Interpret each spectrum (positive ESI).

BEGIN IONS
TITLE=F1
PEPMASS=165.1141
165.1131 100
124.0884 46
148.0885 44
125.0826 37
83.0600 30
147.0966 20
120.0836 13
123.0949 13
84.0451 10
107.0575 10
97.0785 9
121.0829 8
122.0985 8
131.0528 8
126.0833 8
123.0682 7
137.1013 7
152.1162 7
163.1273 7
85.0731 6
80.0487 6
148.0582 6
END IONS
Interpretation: Best ion formula, uncertain: C8H13N4+. This scan alone may not settle the call. RT = 598 s

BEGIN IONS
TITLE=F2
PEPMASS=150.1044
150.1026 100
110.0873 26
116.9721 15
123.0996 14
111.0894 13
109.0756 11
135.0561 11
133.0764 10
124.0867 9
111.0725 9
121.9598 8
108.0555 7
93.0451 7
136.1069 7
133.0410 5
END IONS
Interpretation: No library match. No confident formula. Mass differences fit NH3 to 133.0764. RT = 598 s

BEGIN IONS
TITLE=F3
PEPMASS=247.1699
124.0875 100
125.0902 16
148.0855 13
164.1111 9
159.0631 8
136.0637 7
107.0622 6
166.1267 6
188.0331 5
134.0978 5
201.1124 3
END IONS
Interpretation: Best ion formula, uncertain: C16H23O2+. This scan alone may not settle the call. RT = 598 s

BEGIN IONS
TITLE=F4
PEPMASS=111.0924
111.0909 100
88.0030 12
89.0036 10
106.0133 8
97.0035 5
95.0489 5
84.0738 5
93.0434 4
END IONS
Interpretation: Composition C6H11N2+; not identified further. This scan alone may not settle the call. RT = 600 s

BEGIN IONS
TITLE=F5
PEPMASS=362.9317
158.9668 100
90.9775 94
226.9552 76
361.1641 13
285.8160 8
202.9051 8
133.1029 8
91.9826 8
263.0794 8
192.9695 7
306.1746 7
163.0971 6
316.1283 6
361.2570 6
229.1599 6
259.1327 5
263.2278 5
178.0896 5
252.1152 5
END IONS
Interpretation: Reads as salt cluster ion (C2H9O10SNa6+). RT = 601 s

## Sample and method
Organism listed for the study: Homo sapiens
Instrument: maXis
Extract: SPE, 100% methanol elution
Medium: brain heart infusion broth
Setting: anaerobic
Strain: Gardnerella vaginalis JCP8066
Method: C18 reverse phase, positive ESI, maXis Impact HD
Material: culture supernatant
Study: HMP cultures full set
Keywords: bacteria, cultures, gut
Accession: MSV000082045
